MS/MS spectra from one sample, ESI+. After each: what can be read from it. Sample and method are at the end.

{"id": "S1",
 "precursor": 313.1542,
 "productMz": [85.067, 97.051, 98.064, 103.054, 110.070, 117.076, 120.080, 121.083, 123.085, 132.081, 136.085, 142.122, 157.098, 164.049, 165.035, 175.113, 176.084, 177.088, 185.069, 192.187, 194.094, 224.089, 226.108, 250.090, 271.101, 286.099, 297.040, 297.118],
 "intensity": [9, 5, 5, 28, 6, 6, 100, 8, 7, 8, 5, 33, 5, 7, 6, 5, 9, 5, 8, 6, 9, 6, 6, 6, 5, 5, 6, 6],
 "ann": ["", "", "", "C8H7+", "", "", "C8H10N+", "", "", "C9H10N+", "", "C8H16NO+", "", "", "", "", "", "", "C11H9N2O+", "", "", "", "", "", "", "", "", ""]}
Assignment: Tentatively Phe-Phe, NC(Cc1ccccc1)C(=O)NC(Cc1ccccc1)C(=O)O or a related isomer (C18H20N2O3, [M+H]+). Confidence 0.56. RT 3.6 min.
Possible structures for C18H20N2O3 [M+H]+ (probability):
- 0.56 Phe-Phe, NC(Cc1ccccc1)C(=O)NC(Cc1ccccc1)C(=O)O
- 0.44 not listed

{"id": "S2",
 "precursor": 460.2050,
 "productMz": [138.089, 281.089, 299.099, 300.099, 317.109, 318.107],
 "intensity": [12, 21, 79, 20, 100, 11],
 "ann": ["", "C16H13N2O3+", "C13H17NO7+•", "", "", "C15H16N3O5+"]}
Assignment: Best ion formula, uncertain: C23H30N3O7+. Confidence 0.73. RT 3.6 min.

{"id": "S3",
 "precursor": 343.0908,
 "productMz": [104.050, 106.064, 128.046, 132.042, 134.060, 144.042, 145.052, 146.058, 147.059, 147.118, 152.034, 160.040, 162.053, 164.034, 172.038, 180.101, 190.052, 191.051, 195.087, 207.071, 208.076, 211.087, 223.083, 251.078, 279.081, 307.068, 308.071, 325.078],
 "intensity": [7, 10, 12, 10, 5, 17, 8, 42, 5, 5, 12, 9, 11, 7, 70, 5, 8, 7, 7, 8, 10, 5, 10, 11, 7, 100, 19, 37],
 "ann": ["C7H6N+", "C7H8N+", "", "", "C8H8NO+", "", "", "C9H8NO+", "", "", "C7H6NO3+", "C9H6NO2+", "", "C8H6NO3+", "C10H6NO2+", "", "", "", "", "", "C14H10NO+", "C13H11N2O+", "", "", "", "C17H11N2O4+ (loss of 2 H2O)", "", "C17H13N2O5+ (loss of H2O)"]}
Assignment: C17H15N2O6+; most likely C17H14N2O6 as [M+H]+. No structure assigned. Confidence 0.89. RT 3.7 min.

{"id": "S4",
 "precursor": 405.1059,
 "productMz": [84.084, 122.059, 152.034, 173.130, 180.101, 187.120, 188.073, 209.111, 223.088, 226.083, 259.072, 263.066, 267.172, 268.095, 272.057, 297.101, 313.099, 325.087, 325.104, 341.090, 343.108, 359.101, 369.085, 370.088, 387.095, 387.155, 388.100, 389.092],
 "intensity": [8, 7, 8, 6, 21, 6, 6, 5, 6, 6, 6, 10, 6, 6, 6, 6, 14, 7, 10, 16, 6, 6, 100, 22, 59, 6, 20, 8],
 "ann": ["", "C7H8NO+", "C7H6NO3+", "", "", "", "", "", "", "", "C13H11N2O4+", "C12H11N2O5+", "", "C16H14NO3+", "", "C20H13N2O+", "", "", "", "C21H13N2O3+ (loss of CH2O2 + H2O)", "C21H15N2O3+ (loss of CH2O3)", "C21H15N2O4+ (loss of CH2O2)", "C22H13N2O4+ (loss of 2 H2O)", "", "C22H15N2O5+ (loss of H2O)", "", "", ""]}
Assignment: Best ion formula, uncertain: C22H17N2O6+. Confidence 0.88. RT 3.9 min.
Possible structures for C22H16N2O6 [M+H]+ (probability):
- 0.21 O=C(O)c1ccc(N=Cc2ccc(C=Nc3ccc(C(=O)O)c(O)c3)cc2)cc1O
- 0.04 O=C(O)c1ccc(O)cc1N=Cc1ccc(C=Nc2cc(O)ccc2C(=O)O)cc1
- 0.03 O=C(O)c1cc(N=Cc2ccc(C=Nc3ccc(O)c(C(=O)O)c3)cc2)ccc1O
- 0.72 not listed

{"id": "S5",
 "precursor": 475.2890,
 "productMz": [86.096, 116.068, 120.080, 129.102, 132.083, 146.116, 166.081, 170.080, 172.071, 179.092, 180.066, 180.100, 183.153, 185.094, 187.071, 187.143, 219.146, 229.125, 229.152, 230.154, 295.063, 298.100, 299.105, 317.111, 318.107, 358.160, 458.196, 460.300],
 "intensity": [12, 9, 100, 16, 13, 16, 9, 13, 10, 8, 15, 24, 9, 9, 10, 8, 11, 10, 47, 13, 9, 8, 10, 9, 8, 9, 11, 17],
 "ann": ["C5H12N+", "", "C8H10N+", "C6H13N2O+", "", "C7H16NO2+", "C4H12N3O4+", "C8H12NO3+", "C6H10N3O3+", "C8H11N4O+", "C12H8N2+•", "", "", "", "C7H11N2O4+", "C9H19N2O2+", "", "", "C11H21N2O3+", "", "", "", "", "C16H17N2O5+", "C15H16N3O5+", "", "", ""]}
Assignment: C25H39N4O5+; most likely C25H38N4O5 as [M+H]+. No structure assigned. A better scan would help confirm this. Confidence 0.92. RT 4.0 min.
Possible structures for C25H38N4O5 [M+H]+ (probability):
- 0.11 CCC(C)C(NC(=O)C1CCCN1C(=O)C(Cc1ccccc1)NC(=O)C(N)C(C)C)C(=O)O (in silico)
- 0.04 CC(C)CC(NC(=O)C1CCCN1C(=O)C(Cc1ccccc1)NC(=O)C(N)C(C)C)C(=O)O (in silico)
- 0.85 not listed

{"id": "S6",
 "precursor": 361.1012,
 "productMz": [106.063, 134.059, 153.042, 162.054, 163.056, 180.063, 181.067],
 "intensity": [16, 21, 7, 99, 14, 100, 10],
 "ann": ["C7H8N+", "C8H8NO+", "", "C9H8NO2+", "", "", ""]}
Assignment: C17H17N2O7+; most likely C17H16N2O7 as [M+H]+. No structure assigned. Confidence 0.89. RT 3.8 min.

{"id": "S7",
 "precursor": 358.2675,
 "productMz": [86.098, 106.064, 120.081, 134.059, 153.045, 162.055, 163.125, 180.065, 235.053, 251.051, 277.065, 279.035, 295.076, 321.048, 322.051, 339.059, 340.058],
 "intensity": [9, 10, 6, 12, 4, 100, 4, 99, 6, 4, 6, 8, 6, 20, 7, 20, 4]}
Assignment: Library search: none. No confident formula. Low-mass fragments fit 120.081 C8H10N+, 106.064 C7H8N+. RT 3.8 min.

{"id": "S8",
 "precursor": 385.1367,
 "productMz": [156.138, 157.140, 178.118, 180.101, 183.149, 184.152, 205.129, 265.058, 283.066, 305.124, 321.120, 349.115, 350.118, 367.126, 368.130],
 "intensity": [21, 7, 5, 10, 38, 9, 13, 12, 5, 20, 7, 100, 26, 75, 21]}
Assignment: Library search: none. No confident formula. Mass differences fit H2O to 367.126, 2 H2O to 349.115. RT 3.9 min.

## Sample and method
Instrument: Orbitrap Fusion
Study design: Fecal samples from patients with ulcerative colitis of varying endoscopic severity were profiled by metabolomics and TMT metaproteomics. The design compares severity groups (UC 1 to 5) based on clinical endoscopic scores.
Sample metadata: run type: blank
Project: UC Severity Multiomics MSV000082094
